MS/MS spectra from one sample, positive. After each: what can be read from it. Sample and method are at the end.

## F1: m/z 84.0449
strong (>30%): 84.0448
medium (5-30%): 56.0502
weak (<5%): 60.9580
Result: Precursor loses CO to 56.0502. C4H6NO+; most likely C4H5NO as [M+H]+. No structure assigned. This scan alone may not settle the call. Estimated probability 0.72. Elutes at 5.7 min.

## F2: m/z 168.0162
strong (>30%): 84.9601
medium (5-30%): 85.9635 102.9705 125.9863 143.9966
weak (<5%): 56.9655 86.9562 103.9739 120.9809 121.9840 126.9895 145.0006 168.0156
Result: Likely inorganic or metal-containing ion. Estimated probability 0.80. Elutes at 5.7 min.

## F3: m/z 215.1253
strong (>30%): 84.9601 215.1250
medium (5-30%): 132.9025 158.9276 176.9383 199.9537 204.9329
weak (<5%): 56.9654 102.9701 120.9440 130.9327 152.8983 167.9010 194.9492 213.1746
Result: Likely inorganic or metal-containing ion. Estimated probability 0.80. Elutes at 5.7 min.

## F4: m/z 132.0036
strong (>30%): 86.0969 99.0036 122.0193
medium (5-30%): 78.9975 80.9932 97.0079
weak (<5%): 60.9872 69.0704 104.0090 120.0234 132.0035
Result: Likely magnesium adduct ion: MgC4H5O2Na+. Estimated probability 0.94. Elutes at 5.8 min.

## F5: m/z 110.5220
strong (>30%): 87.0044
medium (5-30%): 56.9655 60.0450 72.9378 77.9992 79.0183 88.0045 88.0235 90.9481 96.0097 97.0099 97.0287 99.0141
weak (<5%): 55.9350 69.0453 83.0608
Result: Unassigned. Elutes at 5.8 min.

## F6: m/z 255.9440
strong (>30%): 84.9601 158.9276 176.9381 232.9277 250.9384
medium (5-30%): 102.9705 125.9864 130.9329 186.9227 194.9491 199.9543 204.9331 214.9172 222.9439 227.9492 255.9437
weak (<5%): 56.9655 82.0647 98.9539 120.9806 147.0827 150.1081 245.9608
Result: Likely inorganic or metal-containing ion. Estimated probability 0.80. Elutes at 5.8 min.

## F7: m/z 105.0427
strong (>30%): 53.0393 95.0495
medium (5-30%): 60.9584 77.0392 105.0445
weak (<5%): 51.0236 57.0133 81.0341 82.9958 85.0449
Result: By mass alone: 53.0393 C4H5+. Elutes at 5.9 min.

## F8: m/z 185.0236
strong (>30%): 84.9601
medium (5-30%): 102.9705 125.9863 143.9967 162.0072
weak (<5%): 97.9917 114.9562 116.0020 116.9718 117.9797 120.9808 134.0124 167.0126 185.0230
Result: Likely calcium adduct ion: CaC5H9N2O3+. Estimated probability 0.93. Elutes at 5.9 min.

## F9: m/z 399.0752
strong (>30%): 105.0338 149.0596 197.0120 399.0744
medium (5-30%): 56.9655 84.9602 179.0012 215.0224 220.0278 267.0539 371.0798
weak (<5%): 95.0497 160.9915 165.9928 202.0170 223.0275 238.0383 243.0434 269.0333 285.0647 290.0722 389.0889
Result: Precursor loses CO to 371.0798. By mass alone: 95.0497 C6H7O+. Elutes at 5.9 min.

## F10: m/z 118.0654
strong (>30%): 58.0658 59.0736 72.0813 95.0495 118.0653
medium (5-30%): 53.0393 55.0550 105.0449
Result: Ion formula C8H8N+; adduct and structure open. Elutes at 5.9 min.

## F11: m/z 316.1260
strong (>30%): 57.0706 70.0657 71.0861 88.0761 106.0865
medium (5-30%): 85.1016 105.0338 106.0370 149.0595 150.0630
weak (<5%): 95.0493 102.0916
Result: By mass alone: 106.0865 C4H12NO2+, 88.0761 C4H10NO+, 71.0861 C5H11+, 70.0657 C4H8N+, 57.0706 C4H9+. Possible markers: 70.0657 (proline immonium). Elutes at 5.9 min.

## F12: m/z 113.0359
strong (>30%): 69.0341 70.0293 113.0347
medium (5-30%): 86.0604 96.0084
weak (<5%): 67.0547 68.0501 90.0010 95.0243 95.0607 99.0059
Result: Precursor loses NH3 to 96.0084, HNCO to 70.0293. Tentatively Uracil, O=c1cc[nH]c(=O)[nH]1 (C4H4N2O2, [M+H]+). Estimated probability 0.52. Elutes at 5.9 min.
Structure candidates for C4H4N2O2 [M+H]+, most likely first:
Uracil, O=c1cc[nH]c(=O)[nH]1: 0.52
not listed: 0.48

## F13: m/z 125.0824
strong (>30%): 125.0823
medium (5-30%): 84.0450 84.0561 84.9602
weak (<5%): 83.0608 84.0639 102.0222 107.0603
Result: By mass alone: 84.0450 C4H6NO+, 83.0608 C4H7N2+. Possible markers: 84.0450 (glutamate or glutamine fragment). Elutes at 5.9 min.

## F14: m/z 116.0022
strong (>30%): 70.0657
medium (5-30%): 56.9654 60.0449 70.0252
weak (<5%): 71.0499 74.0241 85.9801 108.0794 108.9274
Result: No confident match or formula. Elutes at 5.9 min.

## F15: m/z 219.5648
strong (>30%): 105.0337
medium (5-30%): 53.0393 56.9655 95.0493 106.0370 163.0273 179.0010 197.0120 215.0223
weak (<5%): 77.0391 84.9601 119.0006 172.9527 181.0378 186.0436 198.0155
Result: Not annotated. Elutes at 6.0 min.

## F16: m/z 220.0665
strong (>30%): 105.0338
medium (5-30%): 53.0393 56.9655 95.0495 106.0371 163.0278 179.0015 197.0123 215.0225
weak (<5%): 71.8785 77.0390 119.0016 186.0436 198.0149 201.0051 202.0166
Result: By mass alone: 53.0393 C4H5+. Elutes at 6.0 min.

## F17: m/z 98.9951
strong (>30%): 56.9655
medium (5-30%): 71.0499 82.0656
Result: Likely inorganic or metal-containing ion. This scan alone may not settle the call. Estimated probability 0.78. Elutes at 6.0 min.

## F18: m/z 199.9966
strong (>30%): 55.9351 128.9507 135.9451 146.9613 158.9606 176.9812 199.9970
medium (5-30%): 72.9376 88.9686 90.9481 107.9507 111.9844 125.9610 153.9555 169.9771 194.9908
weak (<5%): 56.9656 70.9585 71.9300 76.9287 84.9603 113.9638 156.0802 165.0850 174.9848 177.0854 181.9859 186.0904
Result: Likely inorganic or metal-containing ion. Estimated probability 0.80. Elutes at 6.0 min.

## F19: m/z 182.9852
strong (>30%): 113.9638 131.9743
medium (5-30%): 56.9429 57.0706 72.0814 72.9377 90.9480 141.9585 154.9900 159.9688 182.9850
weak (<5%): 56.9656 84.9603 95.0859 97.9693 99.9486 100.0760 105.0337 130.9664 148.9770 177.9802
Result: Likely inorganic or metal-containing ion. Estimated probability 0.80. Elutes at 6.0 min.

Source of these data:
MS platform: Q Exactive Plus
Run type: blank
Method: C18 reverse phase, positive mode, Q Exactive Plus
Data set: Universtiy of Oklahoma USA soils 2019
Accession: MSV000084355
